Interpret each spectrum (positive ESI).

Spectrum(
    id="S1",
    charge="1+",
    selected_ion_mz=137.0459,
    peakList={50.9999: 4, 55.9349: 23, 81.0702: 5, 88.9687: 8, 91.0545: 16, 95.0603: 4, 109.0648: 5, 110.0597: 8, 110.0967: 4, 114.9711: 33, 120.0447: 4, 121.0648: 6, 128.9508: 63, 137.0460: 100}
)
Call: Ion formula probably C5H5N4O+. A better scan would help confirm this. Observed at 0.9 min.

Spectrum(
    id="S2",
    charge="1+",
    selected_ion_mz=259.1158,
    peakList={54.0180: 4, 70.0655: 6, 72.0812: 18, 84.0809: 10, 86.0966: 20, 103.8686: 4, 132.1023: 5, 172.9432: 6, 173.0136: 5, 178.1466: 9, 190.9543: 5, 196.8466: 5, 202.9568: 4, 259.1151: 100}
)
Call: Small ions: 86.0966 C5H12N+, 84.0809 C5H10N+, 72.0812 C4H10N+, 70.0655 C4H8N+. Commonly read as 86.0966 (leucine or isoleucine immonium), 84.0809 (lysine or pipecolate immonium), 70.0655 (proline immonium), though other structures fit. No confident formula. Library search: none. Observed at 0.9 min.

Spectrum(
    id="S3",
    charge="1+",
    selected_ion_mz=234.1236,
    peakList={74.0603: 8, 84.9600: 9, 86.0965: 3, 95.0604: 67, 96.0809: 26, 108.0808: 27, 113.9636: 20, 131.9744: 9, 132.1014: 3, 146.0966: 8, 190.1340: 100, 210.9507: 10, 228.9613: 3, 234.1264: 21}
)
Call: Ion formula probably C12H16N3O2+. Observed at 0.9 min.
Ranked candidates for C12H15N3O2 [M+H]+: Cc1ccc(C)n1C(Cc1cnc[nH]1)C(=O)O (0.41); Cc1cc(C(=O)O)c(C)n1CCc1cnc[nH]1 (0.09); none of these (0.50)
Peak formulas, by exact mass: 234.1264 C12H16N3O2+ precursor; 190.1340 C11H16N3+; 146.0966 C10H12N+; 108.0808 C7H10N+; 96.0809 C6H10N+; 95.0604 C5H7N2+; 74.0603 C3H8NO+

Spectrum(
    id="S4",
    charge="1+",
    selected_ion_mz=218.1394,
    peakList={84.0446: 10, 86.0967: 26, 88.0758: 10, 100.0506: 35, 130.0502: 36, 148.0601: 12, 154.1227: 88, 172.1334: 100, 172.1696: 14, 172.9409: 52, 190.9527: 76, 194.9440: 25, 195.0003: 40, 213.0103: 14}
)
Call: Ion formula probably C10H20NO4+. Class: Carboxylic acids and derivatives. Observed at 1.0 min.
Peak formulas, by exact mass: 172.1334 C9H18NO2+; 154.1227 C9H16NO+; 148.0601 C5H10NO4+; 130.0502 C5H8NO3+; 88.0758 C4H10NO+; 86.0967 C5H12N+; 84.0446 C4H6NO+

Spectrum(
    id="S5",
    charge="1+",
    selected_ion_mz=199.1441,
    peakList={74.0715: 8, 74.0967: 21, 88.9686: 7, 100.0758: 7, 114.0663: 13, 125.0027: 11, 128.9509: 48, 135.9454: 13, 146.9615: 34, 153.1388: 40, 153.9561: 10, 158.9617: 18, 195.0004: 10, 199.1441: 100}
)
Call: Ion formula probably C10H19N2O2+. This ion alone may not settle the call. Observed at 1.0 min.

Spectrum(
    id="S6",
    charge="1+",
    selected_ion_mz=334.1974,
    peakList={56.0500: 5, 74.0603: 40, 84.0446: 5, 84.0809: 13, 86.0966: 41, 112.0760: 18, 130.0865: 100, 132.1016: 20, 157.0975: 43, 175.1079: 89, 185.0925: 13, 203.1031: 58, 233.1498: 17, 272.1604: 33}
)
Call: Tentatively Thr-Thr-Leu, CC(C)CC(NC(=O)C(NC(=O)C(N)C(C)O)C(C)O)C(=O)O or a related isomer (C14H27N3O6, [M+H]+). Class: Polypeptides. Observed at 1.0 min.
Ranked candidates for C14H27N3O6 [M+H]+: Thr-Thr-Leu, CC(C)CC(NC(=O)C(NC(=O)C(N)C(C)O)C(C)O)C(=O)O (0.15); Thr-Thr-Ile, CCC(C)C(NC(=O)C(NC(=O)C(N)C(C)O)C(C)O)C(=O)O (0.11); none of these (0.74)
Peak formulas, by exact mass: 272.1604 C12H22N3O4+; 233.1498 C10H21N2O4+; 203.1031 C8H15N2O4+; 185.0925 C8H13N2O3+; 175.1079 C7H15N2O3+; 157.0975 C7H13N2O2+; 132.1016 C6H14NO2+; 130.0865 C6H12NO2+; 112.0760 C6H10NO+; 86.0966 C5H12N+; 84.0809 C5H10N+; 84.0446 C4H6NO+; 74.0603 C3H8NO+; 56.0500 C3H6N+

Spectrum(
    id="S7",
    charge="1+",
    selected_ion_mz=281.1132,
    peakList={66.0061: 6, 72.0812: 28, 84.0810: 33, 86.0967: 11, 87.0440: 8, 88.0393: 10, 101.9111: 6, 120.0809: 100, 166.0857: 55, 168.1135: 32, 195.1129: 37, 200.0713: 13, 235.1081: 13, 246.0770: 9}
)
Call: Likely Asp-Phe, NC(CC(=O)O)C(=O)NC(Cc1ccccc1)C(=O)O or a close isomer (C13H16N2O5, [M+H]+). Class: Carboxylic acids and derivatives. Observed at 1.0 min.
Ranked candidates for C13H16N2O5 [M+H]+: Asp-Phe, NC(CC(=O)O)C(=O)NC(Cc1ccccc1)C(=O)O (0.89); beta-aspartyl-phenylalanine, NC(CC(=O)NC(Cc1ccccc1)C(=O)O)C(=O)O (0.04); none of these (0.07)
Peak formulas, by exact mass: 246.0770 C13H12NO4+; 235.1081 C12H15N2O3+; 200.0713 C12H10NO2+; 195.1129 C10H15N2O2+; 166.0857 C9H12NO2+; 120.0809 C8H10N+; 88.0393 C3H6NO2+; 87.0440 C4H7O2+; 86.0967 C5H12N+; 84.0810 C5H10N+; 72.0812 C4H10N+

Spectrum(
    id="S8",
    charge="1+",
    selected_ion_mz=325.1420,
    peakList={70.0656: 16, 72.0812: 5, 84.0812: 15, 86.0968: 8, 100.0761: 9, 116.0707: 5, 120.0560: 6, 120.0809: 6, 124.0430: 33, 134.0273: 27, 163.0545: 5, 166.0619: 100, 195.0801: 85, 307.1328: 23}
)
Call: Ion formula probably C12H25N2O6S+. Observed at 1.0 min.
Peak formulas, by exact mass: 307.1328 C12H23N2O5S+; 195.0801 C6H15N2O3S+; 166.0619 C9H10O3+•; 163.0545 C5H11N2O2S+; 134.0273 C4H8NO2S+; 124.0430 C3H10NO2S+; 120.0809 C8H10N+; 116.0707 C5H10NO2+; 100.0761 C5H10NO+; 86.0968 C5H12N+; 84.0812 C5H10N+; 72.0812 C4H10N+; 70.0656 C4H8N+

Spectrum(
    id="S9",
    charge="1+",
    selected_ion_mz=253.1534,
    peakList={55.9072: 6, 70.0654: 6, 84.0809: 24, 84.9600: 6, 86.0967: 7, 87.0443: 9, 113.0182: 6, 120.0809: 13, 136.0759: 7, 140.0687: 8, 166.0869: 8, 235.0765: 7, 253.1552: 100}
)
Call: Small ions: 166.0869 C9H12NO2+, 136.0759 C8H10NO+, 120.0809 C8H10N+, 87.0443 C4H7O2+, 86.0967 C5H12N+, 84.0809 C5H10N+, 70.0654 C4H8N+. Commonly read as 136.0759 (tyrosine immonium), 120.0809 (phenylalanine immonium), 86.0967 (leucine or isoleucine immonium), though other structures fit. No confident formula. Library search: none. Observed at 1.0 min.

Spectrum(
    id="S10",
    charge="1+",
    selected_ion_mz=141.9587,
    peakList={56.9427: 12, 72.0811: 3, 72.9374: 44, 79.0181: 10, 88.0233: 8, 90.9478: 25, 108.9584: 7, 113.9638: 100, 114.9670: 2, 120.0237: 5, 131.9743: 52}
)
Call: Reads as inorganic or metal-containing ion. Observed at 1.0 min.

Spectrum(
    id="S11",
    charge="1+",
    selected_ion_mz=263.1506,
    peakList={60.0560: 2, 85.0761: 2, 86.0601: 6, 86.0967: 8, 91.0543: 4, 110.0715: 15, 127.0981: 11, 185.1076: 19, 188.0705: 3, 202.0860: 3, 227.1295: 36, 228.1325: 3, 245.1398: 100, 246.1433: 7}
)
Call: Mass differences fit H2O to 245.1398, 2 H2O to 227.1295. Candidate ion formulas, none certain: C13H19N4O2+ (89% of fragment height). The first would be C13H18N4O2 as [M+H]+. Assuming C13H19N4O2+: main product ions: 245.1398 C13H17N4O+, 227.1295 C13H15N4+, 185.1076 C12H13N2+, 127.0981 C5H11N4+, 110.0715 C5H8N3+, 86.0967 C5H12N+, 86.0601 C4H8NO+. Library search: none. Observed at 1.0 min.

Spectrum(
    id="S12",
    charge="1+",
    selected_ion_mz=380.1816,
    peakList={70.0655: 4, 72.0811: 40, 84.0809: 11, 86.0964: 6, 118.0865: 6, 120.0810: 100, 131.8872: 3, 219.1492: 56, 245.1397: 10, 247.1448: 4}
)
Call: Tentatively Val-Phe-Asp, CC(C)C(N)C(=O)NC(Cc1ccccc1)C(=O)NC(CC(=O)O)C(=O)O or a related isomer (C18H25N3O6, [M+H]+). Class: Polypeptides. Observed at 1.0 min.
Ranked candidates for C18H25N3O6 [M+H]+: Val-Phe-Asp, CC(C)C(N)C(=O)NC(Cc1ccccc1)C(=O)NC(CC(=O)O)C(=O)O (0.63); none of these (0.37)
Peak formulas, by exact mass: 247.1448 C14H19N2O2+; 219.1492 C13H19N2O+; 120.0810 C8H10N+; 118.0865 C5H12NO2+; 86.0964 C5H12N+; 84.0809 C5H10N+; 72.0811 C4H10N+

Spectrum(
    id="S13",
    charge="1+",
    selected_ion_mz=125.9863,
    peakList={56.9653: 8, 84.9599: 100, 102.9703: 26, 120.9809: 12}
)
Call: Probably not a sample metabolite as such: calcium adduct ion, CaC3H4NO2+. Observed at 1.0 min.

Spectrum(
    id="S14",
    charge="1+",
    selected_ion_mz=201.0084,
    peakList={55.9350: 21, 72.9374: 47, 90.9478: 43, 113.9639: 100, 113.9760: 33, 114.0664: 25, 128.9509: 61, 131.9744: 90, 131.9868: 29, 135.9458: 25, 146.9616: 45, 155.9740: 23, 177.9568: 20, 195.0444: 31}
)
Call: Reads as inorganic or metal-containing ion. Observed at 1.1 min.

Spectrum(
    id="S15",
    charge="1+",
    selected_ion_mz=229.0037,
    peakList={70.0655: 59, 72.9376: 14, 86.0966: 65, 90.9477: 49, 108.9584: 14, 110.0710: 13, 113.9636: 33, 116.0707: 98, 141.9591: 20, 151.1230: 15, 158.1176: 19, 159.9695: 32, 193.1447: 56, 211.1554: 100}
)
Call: Reads as inorganic or metal-containing ion. A better scan would help confirm this. Observed at 1.1 min.

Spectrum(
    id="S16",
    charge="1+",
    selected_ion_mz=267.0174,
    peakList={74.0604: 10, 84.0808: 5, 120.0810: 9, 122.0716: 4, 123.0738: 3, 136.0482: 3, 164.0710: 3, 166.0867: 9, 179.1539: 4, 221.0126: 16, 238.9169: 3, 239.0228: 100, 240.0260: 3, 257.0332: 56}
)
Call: Reads as metal adduct ion. A better scan would help confirm this. Observed at 1.1 min.

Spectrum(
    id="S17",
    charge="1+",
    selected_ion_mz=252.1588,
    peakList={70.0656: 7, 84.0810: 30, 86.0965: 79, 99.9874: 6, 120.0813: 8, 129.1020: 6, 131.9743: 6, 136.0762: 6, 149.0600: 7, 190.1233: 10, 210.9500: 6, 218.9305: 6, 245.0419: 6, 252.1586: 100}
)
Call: Ion formula probably C14H22NO3+. Observed at 1.1 min.
Peak formulas, by exact mass: 252.1586 C14H22NO3+ precursor; 190.1233 C12H16NO+; 149.0600 C9H9O2+; 136.0762 C8H10NO+; 120.0813 C8H10N+; 86.0965 C5H12N+; 84.0810 C5H10N+; 70.0656 C4H8N+

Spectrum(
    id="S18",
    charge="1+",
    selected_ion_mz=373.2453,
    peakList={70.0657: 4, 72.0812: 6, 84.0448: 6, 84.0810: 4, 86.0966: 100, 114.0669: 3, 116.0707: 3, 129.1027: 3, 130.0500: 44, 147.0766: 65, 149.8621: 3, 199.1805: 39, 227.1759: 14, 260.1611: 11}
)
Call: Tentatively Ile-Ile-Gln, CCC(C)C(N)C(=O)NC(C(=O)NC(CCC(N)=O)C(=O)O)C(C)CC or a related isomer (C17H32N4O5, [M+H]+). Observed at 1.1 min.
Ranked candidates for C17H32N4O5 [M+H]+: Ile-Ile-Gln, CCC(C)C(N)C(=O)NC(C(=O)NC(CCC(N)=O)C(=O)O)C(C)CC (0.12); Ile-Leu-Gln, CCC(C)C(N)C(=O)NC(CC(C)C)C(=O)NC(CCC(N)=O)C(=O)O (0.04); Leu-Leu-Gln, CC(C)CC(N)C(=O)NC(CC(C)C)C(=O)NC(CCC(N)=O)C(=O)O (0.03); none of these (0.81)
Peak formulas, by exact mass: 260.1611 C11H22N3O4+; 227.1759 C12H23N2O2+; 199.1805 C11H23N2O+; 147.0766 C5H11N2O3+; 130.0500 C5H8NO3+; 86.0966 C5H12N+; 84.0810 C5H10N+; 84.0448 C4H6NO+; 72.0812 C4H10N+; 70.0657 C4H8N+

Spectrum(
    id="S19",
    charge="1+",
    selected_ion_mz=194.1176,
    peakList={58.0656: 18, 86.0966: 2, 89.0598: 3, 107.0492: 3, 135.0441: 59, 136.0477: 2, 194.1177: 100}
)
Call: [M]+ of C11H16NO2; best candidate, uncertain: (4-carboxyphenyl)methyl-trimethylazanium, C[N+](C)(C)Cc1ccc(C(=O)O)cc1. Observed at 1.1 min.
Ranked candidates for C11H16NO2 [M]+: (4-carboxyphenyl)methyl-trimethylazanium, C[N+](C)(C)Cc1ccc(C(=O)O)cc1 (0.57); (3-carboxyphenyl)methyl-trimethylazanium, C[N+](C)(C)Cc1cccc(C(=O)O)c1 (0.06); none of these (0.37)
Peak formulas, by exact mass: 194.1177 C11H16NO2+ precursor; 135.0441 C8H7O2+; 107.0492 C7H7O+; 58.0656 C3H8N+

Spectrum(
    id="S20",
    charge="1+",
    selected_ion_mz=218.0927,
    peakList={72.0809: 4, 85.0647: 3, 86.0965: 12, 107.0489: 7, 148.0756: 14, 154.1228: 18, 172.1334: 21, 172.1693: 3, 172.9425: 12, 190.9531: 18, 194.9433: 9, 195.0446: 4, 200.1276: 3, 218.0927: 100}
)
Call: Ion formula probably C11H12N3O2+. Observed at 1.1 min.

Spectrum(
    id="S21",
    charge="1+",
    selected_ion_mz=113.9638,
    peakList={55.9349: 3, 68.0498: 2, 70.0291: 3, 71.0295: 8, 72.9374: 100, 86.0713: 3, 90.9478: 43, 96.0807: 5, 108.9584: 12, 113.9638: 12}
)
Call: Probably not a sample metabolite as such: iron adduct ion, FeC2H4NO+. Observed at 1.1 min.

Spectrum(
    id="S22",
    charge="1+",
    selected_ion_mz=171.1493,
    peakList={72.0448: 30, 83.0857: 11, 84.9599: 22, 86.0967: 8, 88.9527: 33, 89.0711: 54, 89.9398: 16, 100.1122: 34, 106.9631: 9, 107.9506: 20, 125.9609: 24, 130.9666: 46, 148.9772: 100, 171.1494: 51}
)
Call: Ion formula probably C9H19N2O+. Possibly formed in the source. Some main peaks are unassigned, so the spectrum may be mixed. Observed at 1.1 min.

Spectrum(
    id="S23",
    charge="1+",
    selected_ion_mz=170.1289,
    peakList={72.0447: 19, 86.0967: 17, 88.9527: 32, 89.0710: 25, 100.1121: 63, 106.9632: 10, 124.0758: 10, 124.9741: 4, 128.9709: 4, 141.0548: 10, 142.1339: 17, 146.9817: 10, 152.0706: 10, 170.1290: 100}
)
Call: Ion formula probably C8H16N3O+. Observed at 1.1 min.
Ranked candidates for C8H15N3O [M+H]+: 2-amino-4-pentyl-1,4-dihydroimidazol-5-one, CCCCCC1N=C(N)NC1=O (0.18); none of these (0.82)
Peak formulas, by exact mass: 170.1290 C8H16N3O+ precursor; 142.1339 C7H16N3+; 124.0758 C7H10NO+; 100.1121 C6H14N+; 89.0710 C3H9N2O+; 86.0967 C5H12N+; 72.0447 C3H6NO+

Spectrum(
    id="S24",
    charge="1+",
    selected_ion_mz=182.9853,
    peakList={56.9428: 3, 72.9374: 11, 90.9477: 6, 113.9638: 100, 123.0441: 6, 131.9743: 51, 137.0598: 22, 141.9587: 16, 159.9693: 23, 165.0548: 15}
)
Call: Reads as inorganic or metal-containing ion. Observed at 1.1 min.

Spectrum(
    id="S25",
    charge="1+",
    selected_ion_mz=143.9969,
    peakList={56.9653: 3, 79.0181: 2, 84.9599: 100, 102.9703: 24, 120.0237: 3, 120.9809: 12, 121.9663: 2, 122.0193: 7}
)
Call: Reads as inorganic or metal-containing ion. Observed at 1.1 min.

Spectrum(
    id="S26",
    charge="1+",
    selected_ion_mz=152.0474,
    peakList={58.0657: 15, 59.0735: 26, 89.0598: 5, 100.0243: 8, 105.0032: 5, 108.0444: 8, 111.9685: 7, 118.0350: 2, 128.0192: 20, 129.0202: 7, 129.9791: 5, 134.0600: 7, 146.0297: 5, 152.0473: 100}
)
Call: Small ions: 108.0444 C6H6NO+, 89.0598 C4H9O2+, 58.0657 C3H8N+. Commonly read as 89.0598 (polyethylene glycol unit), though other structures fit. No confident formula. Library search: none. Observed at 1.2 min.

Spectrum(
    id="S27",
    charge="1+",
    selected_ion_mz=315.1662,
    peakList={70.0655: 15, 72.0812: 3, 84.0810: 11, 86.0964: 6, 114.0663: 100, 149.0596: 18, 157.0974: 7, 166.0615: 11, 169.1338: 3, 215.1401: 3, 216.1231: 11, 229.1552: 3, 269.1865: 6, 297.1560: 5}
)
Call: Ion C13H23N4O5+, likely [M+H]+ of C13H22N4O5; structure open. A better scan would help confirm this. Observed at 1.2 min.
Peak formulas, by exact mass: 297.1560 C13H21N4O4+; 216.1231 C10H18NO4+; 166.0615 C7H8N3O2+; 157.0974 C7H13N2O2+; 149.0596 C9H9O2+; 114.0663 C4H8N3O+; 86.0964 C5H12N+; 84.0810 C5H10N+; 70.0655 C4H8N+

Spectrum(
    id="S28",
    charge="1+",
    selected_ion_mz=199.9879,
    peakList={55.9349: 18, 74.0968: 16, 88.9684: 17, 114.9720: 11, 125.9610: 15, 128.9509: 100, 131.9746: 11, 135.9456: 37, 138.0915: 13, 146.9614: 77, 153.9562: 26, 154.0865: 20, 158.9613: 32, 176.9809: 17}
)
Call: Reads as inorganic or metal-containing ion. Observed at 1.2 min.

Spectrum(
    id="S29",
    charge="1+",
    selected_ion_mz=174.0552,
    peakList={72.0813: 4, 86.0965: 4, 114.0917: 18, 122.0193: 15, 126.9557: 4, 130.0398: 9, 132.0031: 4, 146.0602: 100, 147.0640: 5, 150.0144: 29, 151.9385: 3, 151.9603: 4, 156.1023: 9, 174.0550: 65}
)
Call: Ion C10H8NO2+, likely [M+H]+ of C10H7NO2; structure open. A better scan would help confirm this. Observed at 1.2 min.
Peak formulas, by exact mass: 174.0550 C10H8NO2+ precursor; 146.0602 C9H8NO+
